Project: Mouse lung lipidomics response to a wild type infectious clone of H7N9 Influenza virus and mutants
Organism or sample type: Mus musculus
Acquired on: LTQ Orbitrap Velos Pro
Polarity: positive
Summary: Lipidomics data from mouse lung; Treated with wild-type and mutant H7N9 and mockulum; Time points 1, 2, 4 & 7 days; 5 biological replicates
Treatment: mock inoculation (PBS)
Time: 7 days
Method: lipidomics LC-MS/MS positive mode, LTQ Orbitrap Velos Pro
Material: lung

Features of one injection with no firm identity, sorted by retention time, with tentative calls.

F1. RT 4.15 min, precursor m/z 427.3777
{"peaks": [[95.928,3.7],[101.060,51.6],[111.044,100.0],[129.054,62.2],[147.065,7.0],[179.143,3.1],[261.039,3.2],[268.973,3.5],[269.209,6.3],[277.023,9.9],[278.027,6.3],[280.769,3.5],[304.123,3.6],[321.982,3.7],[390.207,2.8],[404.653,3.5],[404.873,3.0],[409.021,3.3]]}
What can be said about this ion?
Likely formula C26H50O4 ([M+H]+, ion C26H51O4+). (p = 0.98).
Structure candidates for C26H50O4 [M+H]+, most likely first: bis(8-methylnonyl) hexanedioate, CC(C)CCCCCCCOC(=O)CCCCC(=O)OCCCCCCCC(C)C, p=21%; didecyl hexanedioate, CCCCCCCCCCOC(=O)CCCCC(=O)OCCCCCCCCCC, p=8%; bis(5-methyl-2-propan-2-ylhexyl) hexanedioate, CC(C)CCC(COC(=O)CCCCC(=O)OCC(CCC(C)C)C(C)C)C(C)C, p=3%; something else, p=68%
Annotated peaks: 101.060: C5H9O2+; 111.044: C6H7O2+; 129.054: C6H9O3+; 147.065: C6H11O4+

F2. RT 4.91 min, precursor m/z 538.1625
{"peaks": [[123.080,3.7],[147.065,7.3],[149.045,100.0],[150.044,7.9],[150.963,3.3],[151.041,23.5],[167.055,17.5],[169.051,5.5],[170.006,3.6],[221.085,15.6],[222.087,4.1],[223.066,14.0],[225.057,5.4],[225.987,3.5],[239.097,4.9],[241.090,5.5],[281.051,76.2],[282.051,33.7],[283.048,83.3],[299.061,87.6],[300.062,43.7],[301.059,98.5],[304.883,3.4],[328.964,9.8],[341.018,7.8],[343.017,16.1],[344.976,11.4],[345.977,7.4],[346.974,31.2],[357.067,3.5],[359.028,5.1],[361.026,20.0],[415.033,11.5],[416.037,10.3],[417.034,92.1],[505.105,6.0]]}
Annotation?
Low-mass fragments fit 169.051 C9H5N4+, 149.045 C5H9O5+. No formula scored well. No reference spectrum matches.

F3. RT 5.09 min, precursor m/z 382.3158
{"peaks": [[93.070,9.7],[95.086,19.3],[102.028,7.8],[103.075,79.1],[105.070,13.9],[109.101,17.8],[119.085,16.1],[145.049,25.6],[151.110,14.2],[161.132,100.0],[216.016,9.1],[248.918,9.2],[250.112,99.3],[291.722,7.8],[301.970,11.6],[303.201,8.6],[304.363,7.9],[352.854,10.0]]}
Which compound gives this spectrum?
Low-mass fragments fit 161.132 C12H17+, 119.085 C9H11+, 109.101 C8H13+, 105.070 C8H9+, 103.075 C5H11O2+, 95.086 C7H11+, 93.070 C7H9+. No formula scored well. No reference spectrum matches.

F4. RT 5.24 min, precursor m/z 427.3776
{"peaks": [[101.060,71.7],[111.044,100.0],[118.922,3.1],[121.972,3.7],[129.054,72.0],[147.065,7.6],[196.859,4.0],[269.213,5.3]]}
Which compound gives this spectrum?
Likely formula C26H50O4 ([M+H]+, ion C26H51O4+). Class: Fatty Acyls. (p = 0.99).
Structure candidates for C26H50O4 [M+H]+, most likely first: bis(8-methylnonyl) hexanedioate, CC(C)CCCCCCCOC(=O)CCCCC(=O)OCCCCCCCC(C)C, p=21%; didecyl hexanedioate, CCCCCCCCCCOC(=O)CCCCC(=O)OCCCCCCCCCC, p=8%; bis(5-methyl-2-propan-2-ylhexyl) hexanedioate, CC(C)CCC(COC(=O)CCCCC(=O)OCC(CCC(C)C)C(C)C)C(C)C, p=3%; something else, p=68%
Annotated peaks: 101.060: C5H9O2+; 111.044: C6H7O2+; 129.054: C6H9O3+; 147.065: C6H11O4+

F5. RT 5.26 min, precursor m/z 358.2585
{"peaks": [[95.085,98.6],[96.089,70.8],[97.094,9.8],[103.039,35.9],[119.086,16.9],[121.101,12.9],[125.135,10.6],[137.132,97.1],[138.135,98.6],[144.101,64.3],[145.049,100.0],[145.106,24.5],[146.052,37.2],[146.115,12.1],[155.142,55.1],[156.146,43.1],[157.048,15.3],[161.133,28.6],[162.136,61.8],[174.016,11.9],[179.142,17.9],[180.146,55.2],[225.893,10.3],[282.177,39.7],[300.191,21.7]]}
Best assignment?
Low-mass fragments fit 137.132 C10H17+, 121.101 C9H13+, 119.086 C9H11+, 103.039 C4H7O3+, 95.085 C7H11+. No formula scored well. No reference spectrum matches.

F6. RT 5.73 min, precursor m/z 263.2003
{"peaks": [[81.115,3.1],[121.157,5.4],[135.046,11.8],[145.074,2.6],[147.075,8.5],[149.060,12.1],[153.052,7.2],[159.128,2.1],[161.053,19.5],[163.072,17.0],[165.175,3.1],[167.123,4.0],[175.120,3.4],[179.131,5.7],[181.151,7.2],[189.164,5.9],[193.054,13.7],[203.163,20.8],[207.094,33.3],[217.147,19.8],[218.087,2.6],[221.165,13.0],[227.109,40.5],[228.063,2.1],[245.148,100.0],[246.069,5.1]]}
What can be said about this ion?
The ion is C17H27O2+. This scan alone may not settle the call. Some main peaks are unassigned, so the spectrum may be mixed.

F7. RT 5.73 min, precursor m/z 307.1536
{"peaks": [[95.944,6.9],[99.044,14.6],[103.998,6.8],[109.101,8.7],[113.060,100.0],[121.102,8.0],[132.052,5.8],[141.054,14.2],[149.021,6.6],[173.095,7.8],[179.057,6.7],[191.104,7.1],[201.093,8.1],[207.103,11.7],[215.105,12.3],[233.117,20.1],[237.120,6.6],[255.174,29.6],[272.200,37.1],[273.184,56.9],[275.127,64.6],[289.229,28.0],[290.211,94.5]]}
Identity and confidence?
Best ion formula, uncertain: C17H23O5+.

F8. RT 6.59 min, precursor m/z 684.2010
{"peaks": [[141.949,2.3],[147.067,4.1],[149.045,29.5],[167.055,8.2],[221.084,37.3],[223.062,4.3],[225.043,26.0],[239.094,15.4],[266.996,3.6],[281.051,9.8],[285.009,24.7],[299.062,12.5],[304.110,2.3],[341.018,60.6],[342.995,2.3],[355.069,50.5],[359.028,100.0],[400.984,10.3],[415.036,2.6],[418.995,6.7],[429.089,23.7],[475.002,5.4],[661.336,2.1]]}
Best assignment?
Reads as siloxane background ion. (p = 0.95)

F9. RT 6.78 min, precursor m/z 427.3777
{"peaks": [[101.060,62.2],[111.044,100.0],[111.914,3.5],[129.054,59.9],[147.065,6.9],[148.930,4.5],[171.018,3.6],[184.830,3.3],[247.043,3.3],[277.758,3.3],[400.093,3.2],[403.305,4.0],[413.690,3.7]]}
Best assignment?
Likely formula C26H50O4 ([M+H]+, ion C26H51O4+). Class: Fatty Acyls. (p = 0.99).
Structure candidates for C26H50O4 [M+H]+, most likely first: bis(8-methylnonyl) hexanedioate, CC(C)CCCCCCCOC(=O)CCCCC(=O)OCCCCCCCC(C)C, p=21%; didecyl hexanedioate, CCCCCCCCCCOC(=O)CCCCC(=O)OCCCCCCCCCC, p=8%; bis(5-methyl-2-propan-2-ylhexyl) hexanedioate, CC(C)CCC(COC(=O)CCCCC(=O)OCC(CCC(C)C)C(C)C)C(C)C, p=3%; something else, p=68%
Annotated peaks: 101.060: C5H9O2+; 111.044: C6H7O2+; 129.054: C6H9O3+; 147.065: C6H11O4+

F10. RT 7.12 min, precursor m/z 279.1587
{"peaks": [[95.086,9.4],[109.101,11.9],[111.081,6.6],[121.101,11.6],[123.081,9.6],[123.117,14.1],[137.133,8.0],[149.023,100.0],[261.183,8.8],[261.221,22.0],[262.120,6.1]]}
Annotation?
Likely formula C16H22O4 ([M+H]+, ion C16H23O4+). Class: Benzene and substituted derivatives. (p = 0.94).
Structure candidates for C16H22O4 [M+H]+, most likely first: Dibutyl phthalate, CCCCOC(=O)c1ccccc1C(=O)OCCCC, p=30%; Diisobutyl phthalate, CC(C)COC(=O)c1ccccc1C(=O)OCC(C)C, p=7%; MEHP, CCCCC(CC)COC(=O)c1ccccc1C(=O)O, p=5%; something else, p=58%
Annotated peaks: 95.086: C7H11+; 109.101: C8H13+; 121.101: C9H13+; 123.081: C8H11O+; 123.117: C9H15+; 137.133: C10H17+; 149.023: C8H5O3+

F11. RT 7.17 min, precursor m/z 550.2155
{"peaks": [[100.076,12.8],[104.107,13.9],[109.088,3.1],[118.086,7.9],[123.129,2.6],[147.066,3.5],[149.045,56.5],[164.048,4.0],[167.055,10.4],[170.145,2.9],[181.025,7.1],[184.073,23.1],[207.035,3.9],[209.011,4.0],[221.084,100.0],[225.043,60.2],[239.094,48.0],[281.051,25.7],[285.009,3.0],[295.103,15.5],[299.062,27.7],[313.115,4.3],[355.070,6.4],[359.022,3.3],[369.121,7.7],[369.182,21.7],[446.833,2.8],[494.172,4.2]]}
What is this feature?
Low-mass fragments fit 118.086 C5H12NO2+, 104.107 C5H14NO+, 100.076 C5H10NO+. No formula scored well. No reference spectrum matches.

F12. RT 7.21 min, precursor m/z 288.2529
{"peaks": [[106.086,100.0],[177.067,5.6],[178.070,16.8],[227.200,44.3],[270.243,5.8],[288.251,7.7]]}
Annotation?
Likely Lauryl diethanolamide, CCCCCCCCCCCC(=O)N(CCO)CCO or a close isomer (C16H33NO3, [M+H]+). Class: Fatty Acyls. (p = 0.82).
Structure candidates for C16H33NO3 [M+H]+, most likely first: Lauryl diethanolamide, CCCCCCCCCCCC(=O)N(CCO)CCO, p=43%; something else, p=57%
Annotated peaks: 106.086: C4H12NO2+; 227.200: C14H27O2+; 270.243: C16H32NO2+; 288.251: C16H34NO3+ (precursor)

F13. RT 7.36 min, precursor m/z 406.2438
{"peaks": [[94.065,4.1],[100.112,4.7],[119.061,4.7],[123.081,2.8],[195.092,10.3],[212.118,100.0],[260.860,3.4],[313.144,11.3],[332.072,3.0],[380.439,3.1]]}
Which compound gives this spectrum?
No formula scored well. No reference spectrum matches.

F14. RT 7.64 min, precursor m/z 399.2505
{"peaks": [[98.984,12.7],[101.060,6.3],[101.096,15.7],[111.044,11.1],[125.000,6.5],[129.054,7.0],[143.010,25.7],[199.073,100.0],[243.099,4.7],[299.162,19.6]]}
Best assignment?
Likely Tri(butoxyethyl)phosphate, CCCCOCCOP(=O)(OCCOCCCC)OCCOCCCC or a close isomer (C18H39O7P, [M+H]+). Class: Organic phosphoric acids and derivatives. (p = 0.90).
Structure candidates for C18H39O7P [M+H]+, most likely first: Tri(butoxyethyl)phosphate, CCCCOCCOP(=O)(OCCOCCCC)OCCOCCCC, p=45%; something else, p=55%
Annotated peaks: 98.984: H4O4P+; 101.060: C5H9O2+; 101.096: C6H13O+; 111.044: C6H7O2+; 125.000: C2H6O4P+; 129.054: C6H9O3+; 143.010: C2H8O5P+; 199.073: C6H16O5P+; 243.099: C8H20O6P+; 299.162: C12H28O6P+

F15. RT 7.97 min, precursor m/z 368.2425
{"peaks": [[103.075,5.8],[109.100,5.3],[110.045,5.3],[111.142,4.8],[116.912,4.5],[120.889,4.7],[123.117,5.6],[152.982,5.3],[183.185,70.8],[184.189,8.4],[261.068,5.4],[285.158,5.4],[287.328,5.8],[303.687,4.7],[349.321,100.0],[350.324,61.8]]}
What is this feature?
Low-mass fragments fit 123.117 C9H15+, 103.075 C5H11O2+. No formula scored well. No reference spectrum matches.

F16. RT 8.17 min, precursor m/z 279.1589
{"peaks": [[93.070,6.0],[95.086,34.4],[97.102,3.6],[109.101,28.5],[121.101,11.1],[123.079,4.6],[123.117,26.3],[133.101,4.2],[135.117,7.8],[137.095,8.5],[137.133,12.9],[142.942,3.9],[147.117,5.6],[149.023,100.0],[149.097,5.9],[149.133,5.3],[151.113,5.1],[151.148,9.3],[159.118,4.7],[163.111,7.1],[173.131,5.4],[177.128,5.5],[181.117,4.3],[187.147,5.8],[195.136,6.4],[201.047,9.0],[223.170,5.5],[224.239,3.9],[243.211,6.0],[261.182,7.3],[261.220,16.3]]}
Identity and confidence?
Likely formula C16H22O4 ([M+H]+, ion C16H23O4+). Class: Benzene and substituted derivatives. (p = 0.96).
Structure candidates for C16H22O4 [M+H]+, most likely first: Dibutyl phthalate, CCCCOC(=O)c1ccccc1C(=O)OCCCC, p=30%; Diisobutyl phthalate, CC(C)COC(=O)c1ccccc1C(=O)OCC(C)C, p=10%; MEHP, CCCCC(CC)COC(=O)c1ccccc1C(=O)O, p=4%; something else, p=56%
Annotated peaks: 93.070: C7H9+; 95.086: C7H11+; 109.101: C8H13+; 121.101: C9H13+; 123.117: C9H15+; 133.101: C10H13+; 135.117: C10H15+; 137.095: C9H13O+; 137.133: C10H17+; 147.117: C11H15+; 149.023: C8H5O3+; 149.097: C10H13O+; 149.133: C11H17+; 151.113: C10H15O+; 151.148: C11H19+; 159.118: C12H15+; 163.111: C11H15O+; 177.128: C12H17O+
